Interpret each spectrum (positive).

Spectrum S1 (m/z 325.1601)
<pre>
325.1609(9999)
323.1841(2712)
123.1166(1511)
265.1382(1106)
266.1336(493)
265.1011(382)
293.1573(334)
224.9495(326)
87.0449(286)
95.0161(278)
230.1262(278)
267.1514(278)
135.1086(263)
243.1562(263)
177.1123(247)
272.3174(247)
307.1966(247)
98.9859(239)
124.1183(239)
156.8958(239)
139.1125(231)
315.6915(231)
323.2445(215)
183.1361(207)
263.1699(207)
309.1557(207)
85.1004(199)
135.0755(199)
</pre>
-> Best ion formula, uncertain: C15H26NaO6+. A better scan would help confirm this. Retention time: 5.0 min.

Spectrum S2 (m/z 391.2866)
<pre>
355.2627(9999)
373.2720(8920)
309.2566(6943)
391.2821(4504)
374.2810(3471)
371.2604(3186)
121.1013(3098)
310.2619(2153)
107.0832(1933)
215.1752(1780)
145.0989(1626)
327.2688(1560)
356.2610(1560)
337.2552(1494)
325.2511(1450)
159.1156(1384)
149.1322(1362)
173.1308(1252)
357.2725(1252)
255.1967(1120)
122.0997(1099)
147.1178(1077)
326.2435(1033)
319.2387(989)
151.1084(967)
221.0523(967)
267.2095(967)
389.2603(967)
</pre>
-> Tentatively 12-Ketolithocholic acid, CC(CCC(=O)O)C1CCC2C3CCC4CC(O)CCC4(C)C3CC(=O)C12C (C24H38O4, [M+H]+). Likely class: Steroids and steroid derivatives. Retention time: 5.0 min.
Possible structures for C24H38O4 [M+H]+ (probability): 56% 12-Ketolithocholic acid, CC(CCC(=O)O)C1CCC2C3CCC4CC(O)CCC4(C)C3CC(=O)C12C; 7% CC(CCC(=O)O)C1CCC2C3CCC4CCCCC4(C)C3C(=O)C(O)C12C; 4% 3beta-Hydroxy-11-oxo-5beta-cholan-24-oic Acid, CC(CCC(=O)O)C1CCC2C3CCC4CC(O)CCC4(C)C3C(=O)CC12C; 4% 3a,7k-chenodeoxy-cholic-acid, CC(CCC(=O)O)C1CCC2C3C(=O)CC4CC(O)CCC4(C)C3CCC12C; 4% 7beta-Hydroxy-12-oxo-5beta-cholan-24-oic Acid, CC(CCC(=O)O)C1CCC2C3C(O)CC4CCCCC4(C)C3CC(=O)C12C; 25% none of these
Annotated peaks: 121.1013 C9H13+; 149.1322 C11H17+; 159.1156 C12H15+; 173.1308 C13H17+; 309.2566 C23H33+ (loss of CH6O4); 319.2387 C24H31+ (loss of H8O4); 325.2511 C23H33O+ (loss of CH6O3); 355.2627 C24H35O2+ (loss of 2 H2O); 373.2720 C24H37O3+ (loss of H2O); 374.2810 C24H38O3+•; 391.2821 C24H39O4+ precursor

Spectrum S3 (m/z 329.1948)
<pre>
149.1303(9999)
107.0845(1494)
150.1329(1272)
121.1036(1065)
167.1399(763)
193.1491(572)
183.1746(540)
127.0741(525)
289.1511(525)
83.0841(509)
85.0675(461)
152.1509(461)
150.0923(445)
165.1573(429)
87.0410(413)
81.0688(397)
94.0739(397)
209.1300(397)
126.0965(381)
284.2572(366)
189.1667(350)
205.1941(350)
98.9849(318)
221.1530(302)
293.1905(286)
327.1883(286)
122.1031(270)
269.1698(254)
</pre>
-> The ion is C17H29O6+. A better scan would help confirm this. Much of the strong signal is not assigned to this ion. Retention time: 5.2 min.

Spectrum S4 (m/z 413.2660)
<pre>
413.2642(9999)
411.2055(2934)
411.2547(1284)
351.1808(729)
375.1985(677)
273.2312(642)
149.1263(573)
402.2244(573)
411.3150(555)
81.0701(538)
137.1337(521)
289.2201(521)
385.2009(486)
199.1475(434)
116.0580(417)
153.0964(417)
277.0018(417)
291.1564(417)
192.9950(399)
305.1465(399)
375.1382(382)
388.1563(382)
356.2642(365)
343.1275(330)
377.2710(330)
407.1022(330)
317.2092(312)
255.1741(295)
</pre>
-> Best ion formula, uncertain: C24H38NaO4+. A better scan would help confirm this. Retention time: 5.1 min.

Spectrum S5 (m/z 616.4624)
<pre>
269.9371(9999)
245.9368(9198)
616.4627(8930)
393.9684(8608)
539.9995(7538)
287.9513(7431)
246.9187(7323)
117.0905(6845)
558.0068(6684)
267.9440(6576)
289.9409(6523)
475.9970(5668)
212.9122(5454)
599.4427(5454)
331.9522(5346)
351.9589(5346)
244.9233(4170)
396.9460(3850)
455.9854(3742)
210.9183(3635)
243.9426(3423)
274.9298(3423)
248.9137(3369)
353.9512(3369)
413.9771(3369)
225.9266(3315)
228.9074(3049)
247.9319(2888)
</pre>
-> Best ion formula, uncertain: C30H66NO11+. A better scan would help confirm this. Much of the strong signal is not assigned to this ion. Retention time: 5.0 min.

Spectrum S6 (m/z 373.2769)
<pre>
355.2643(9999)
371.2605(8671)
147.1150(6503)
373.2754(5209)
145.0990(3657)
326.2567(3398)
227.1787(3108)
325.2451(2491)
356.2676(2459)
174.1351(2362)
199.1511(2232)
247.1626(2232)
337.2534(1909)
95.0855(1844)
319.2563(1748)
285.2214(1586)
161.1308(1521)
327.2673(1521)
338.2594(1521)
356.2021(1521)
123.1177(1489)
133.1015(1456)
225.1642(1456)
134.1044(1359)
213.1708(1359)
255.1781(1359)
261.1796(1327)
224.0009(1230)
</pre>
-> Neutral losses: H2O to 355.2643, 2 H2O to 337.2534. Ranked ion formulas (unconfirmed): C21H41O3S+ 0.56. If C21H41O3S+: assigned ions: 355.2643 C21H39O2S+, 337.2534 C21H37OS+, 285.2214 C17H33OS+, 199.1511 C12H23S+, 161.1308 C12H17+, 147.1150 C11H15+, 95.0855 C7H11+. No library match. Retention time: 5.2 min.

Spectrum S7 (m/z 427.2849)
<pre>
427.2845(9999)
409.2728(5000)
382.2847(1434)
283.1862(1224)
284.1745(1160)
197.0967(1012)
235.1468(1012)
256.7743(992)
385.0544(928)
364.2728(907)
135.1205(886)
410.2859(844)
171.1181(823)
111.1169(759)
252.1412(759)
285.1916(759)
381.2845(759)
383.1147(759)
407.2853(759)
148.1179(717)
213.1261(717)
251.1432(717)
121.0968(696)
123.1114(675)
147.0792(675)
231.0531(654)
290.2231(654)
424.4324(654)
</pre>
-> Best ion formula, uncertain: C27H39O4+. Retention time: 5.1 min.

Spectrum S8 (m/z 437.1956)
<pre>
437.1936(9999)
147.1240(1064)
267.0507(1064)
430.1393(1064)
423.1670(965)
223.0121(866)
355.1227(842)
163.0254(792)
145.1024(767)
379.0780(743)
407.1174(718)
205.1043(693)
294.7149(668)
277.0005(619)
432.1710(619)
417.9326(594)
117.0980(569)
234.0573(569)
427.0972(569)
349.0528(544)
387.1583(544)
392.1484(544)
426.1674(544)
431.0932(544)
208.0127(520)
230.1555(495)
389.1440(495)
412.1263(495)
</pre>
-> Best ion formula, uncertain: C24H30NaO6+. A better scan would help confirm this. Retention time: 5.2 min.

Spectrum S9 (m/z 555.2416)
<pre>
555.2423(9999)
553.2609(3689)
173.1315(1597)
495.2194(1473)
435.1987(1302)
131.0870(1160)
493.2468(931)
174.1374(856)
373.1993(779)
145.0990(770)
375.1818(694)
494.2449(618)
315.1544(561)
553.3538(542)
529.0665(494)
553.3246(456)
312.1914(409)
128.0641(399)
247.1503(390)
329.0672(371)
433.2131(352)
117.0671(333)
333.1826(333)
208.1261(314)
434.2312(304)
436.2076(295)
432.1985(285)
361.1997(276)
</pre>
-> Neutral losses: C2H4O2 to 495.2194. Small ions: 173.1315 C13H17+. Formula: undetermined. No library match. Retention time: 5.1 min.

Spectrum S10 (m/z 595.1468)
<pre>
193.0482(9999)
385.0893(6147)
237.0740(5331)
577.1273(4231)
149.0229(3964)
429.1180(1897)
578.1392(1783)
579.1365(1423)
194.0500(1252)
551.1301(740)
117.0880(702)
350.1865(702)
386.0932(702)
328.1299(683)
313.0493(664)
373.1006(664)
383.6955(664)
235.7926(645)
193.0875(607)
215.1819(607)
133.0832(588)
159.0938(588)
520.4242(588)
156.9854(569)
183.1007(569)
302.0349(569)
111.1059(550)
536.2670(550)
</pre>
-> Tentatively O=C(O)c1ccc(C(=O)OCCOC(=O)c2ccc(C(=O)OCCOC(=O)c3ccc(C(=O)OCCO)cc3)cc2)cc1 (C30H26O13, [M+H]+). Retention time: 5.0 min.
Possible structures for C30H26O13 [M+H]+ (probability): 57% O=C(O)c1ccc(C(=O)OCCOC(=O)c2ccc(C(=O)OCCOC(=O)c3ccc(C(=O)OCCO)cc3)cc2)cc1; 43% none of these
Annotated peaks: 149.0229 C8H5O3+; 183.1007 C10H15O3+; 193.0482 C10H9O4+; 237.0740 C12H13O5+; 385.0893 C20H17O8+; 429.1180 C22H21O9+; 577.1273 C30H25O12+ (loss of H2O); 578.1392 C30H26O12+•

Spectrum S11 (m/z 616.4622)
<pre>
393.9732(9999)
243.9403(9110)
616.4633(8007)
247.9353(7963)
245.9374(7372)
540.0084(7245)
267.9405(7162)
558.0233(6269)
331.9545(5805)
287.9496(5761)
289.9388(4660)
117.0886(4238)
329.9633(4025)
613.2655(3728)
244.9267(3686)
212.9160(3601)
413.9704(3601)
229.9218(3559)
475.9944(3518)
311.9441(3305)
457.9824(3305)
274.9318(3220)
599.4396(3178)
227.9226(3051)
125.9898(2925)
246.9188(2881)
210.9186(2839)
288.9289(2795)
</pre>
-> Best ion formula, uncertain: C30H66NO11+. A better scan would help confirm this. Much of the strong signal is not assigned to this ion. Retention time: 5.0 min.

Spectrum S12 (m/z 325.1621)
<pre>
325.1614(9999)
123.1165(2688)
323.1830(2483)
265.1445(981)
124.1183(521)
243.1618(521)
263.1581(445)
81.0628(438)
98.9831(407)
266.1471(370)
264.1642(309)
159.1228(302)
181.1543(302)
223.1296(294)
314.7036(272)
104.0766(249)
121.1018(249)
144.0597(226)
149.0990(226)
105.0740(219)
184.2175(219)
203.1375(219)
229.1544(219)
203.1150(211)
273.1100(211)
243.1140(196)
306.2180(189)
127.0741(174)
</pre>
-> Best ion formula, uncertain: C15H26NaO6+. Retention time: 5.0 min.

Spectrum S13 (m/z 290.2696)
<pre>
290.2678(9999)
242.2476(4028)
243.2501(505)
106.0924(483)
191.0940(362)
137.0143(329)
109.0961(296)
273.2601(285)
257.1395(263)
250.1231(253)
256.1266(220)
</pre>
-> Likely formula C16H35NO3 ([M+H]+, ion C16H36NO3+). Retention time: 5.2 min.
Possible structures for C16H32O3 [M+NH4]+ (probability): 12% 16-hydroxypalmitic acid, O=C(O)CCCCCCCCCCCCCCCO; 88% none of these
Annotated peaks: 242.2476 C15H32NO+ (loss of CH4O2); 290.2678 C16H36NO3+ precursor

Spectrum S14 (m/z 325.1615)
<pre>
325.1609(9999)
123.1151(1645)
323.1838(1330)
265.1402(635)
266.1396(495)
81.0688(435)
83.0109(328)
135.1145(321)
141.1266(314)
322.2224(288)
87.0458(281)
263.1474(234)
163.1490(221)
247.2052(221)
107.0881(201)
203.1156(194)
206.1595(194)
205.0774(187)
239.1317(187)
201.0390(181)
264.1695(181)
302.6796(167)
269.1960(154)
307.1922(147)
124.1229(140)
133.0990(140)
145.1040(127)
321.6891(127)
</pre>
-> Best ion formula, uncertain: C15H26NaO6+. Retention time: 5.0 min.

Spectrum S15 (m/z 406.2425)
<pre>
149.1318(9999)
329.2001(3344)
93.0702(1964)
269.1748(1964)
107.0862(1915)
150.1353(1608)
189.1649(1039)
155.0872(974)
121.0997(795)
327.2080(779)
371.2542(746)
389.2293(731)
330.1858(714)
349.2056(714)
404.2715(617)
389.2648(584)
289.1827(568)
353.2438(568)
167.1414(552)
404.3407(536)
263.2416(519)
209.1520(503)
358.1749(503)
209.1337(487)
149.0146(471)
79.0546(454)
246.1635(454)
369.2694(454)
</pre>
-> Best ion formula, uncertain: C19H36NO8+. A better scan would help confirm this. Retention time: 5.2 min.
Annotated peaks: 79.0546 C6H7+; 93.0702 C7H9+; 121.0997 C9H13+; 149.1318 C11H17+; 167.1414 C11H19O+; 209.1520 C13H21O2+; 269.1748 C15H25O4+

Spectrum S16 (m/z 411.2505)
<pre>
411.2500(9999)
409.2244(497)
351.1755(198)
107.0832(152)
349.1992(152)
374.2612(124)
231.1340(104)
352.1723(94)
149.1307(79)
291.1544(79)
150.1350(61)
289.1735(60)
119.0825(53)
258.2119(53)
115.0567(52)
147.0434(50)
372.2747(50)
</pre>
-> Best ion formula, uncertain: C24H36NaO4+. A better scan would help confirm this. Retention time: 5.1 min.

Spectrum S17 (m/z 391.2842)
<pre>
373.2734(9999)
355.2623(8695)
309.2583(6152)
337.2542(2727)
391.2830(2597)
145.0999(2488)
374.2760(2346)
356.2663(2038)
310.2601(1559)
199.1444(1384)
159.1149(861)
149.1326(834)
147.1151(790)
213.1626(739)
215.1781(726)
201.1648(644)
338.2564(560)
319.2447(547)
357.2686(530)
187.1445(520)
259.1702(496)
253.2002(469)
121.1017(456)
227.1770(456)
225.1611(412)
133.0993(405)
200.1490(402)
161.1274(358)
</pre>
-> The ion is C24H39O4+. Likely class: Steroids and steroid derivatives. A better scan would help confirm this. Retention time: 5.1 min.
Possible structures for C24H38O4 [M+H]+ (probability): 21% 3a,7k-chenodeoxy-cholic-acid, CC(CCC(=O)O)C1CCC2C3C(=O)CC4CC(O)CCC4(C)C3CCC12C; 5% 12-Ketolithocholic acid, CC(CCC(=O)O)C1CCC2C3CCC4CC(O)CCC4(C)C3CC(=O)C12C; 4% 3beta-Hydroxy-11-oxo-5beta-cholan-24-oic Acid, CC(CCC(=O)O)C1CCC2C3CCC4CC(O)CCC4(C)C3C(=O)CC12C; 3% CC(CCC(=O)O)C1CCC2C3CC(=O)C4CC(O)CCC4(C)C3CCC12C; 67% none of these
Annotated peaks: 145.0999 C11H13+; 147.1151 C11H15+; 149.1326 C11H17+; 159.1149 C12H15+; 213.1626 C16H21+; 215.1781 C16H23+; 227.1770 C17H23+; 355.2623 C24H35O2+ (loss of 2 H2O); 373.2734 C24H37O3+ (loss of H2O); 391.2830 C24H39O4+ precursor

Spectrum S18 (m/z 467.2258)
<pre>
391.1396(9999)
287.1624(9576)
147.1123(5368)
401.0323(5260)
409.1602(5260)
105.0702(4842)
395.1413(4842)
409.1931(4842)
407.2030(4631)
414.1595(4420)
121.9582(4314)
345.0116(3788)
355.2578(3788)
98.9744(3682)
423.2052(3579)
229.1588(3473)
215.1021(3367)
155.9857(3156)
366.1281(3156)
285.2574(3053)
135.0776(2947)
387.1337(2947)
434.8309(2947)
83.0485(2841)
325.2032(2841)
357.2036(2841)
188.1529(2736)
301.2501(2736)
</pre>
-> Neutral losses: C2H4O2 to 407.2030, C6H12O6 to 287.1624. Small ions: 105.0702 C8H9+. Formula: undetermined. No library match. Retention time: 5.0 min.

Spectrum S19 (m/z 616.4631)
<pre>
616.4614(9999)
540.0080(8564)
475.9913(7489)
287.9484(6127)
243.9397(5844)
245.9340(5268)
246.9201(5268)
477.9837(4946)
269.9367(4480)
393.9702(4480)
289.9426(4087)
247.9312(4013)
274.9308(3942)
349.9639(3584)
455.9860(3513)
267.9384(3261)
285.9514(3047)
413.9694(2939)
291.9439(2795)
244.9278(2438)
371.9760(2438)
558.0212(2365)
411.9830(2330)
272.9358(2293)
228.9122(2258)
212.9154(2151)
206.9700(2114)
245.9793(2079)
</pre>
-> Best ion formula, uncertain: C30H66NO11+. A better scan would help confirm this. Much of the strong signal is not assigned to this ion. Retention time: 5.0 min.

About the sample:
Species: Homo sapiens
MS platform: maXis
Study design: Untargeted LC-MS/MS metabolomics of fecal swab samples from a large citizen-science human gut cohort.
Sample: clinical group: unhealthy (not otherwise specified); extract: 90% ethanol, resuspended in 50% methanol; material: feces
Title: AmericanGut3K dataset
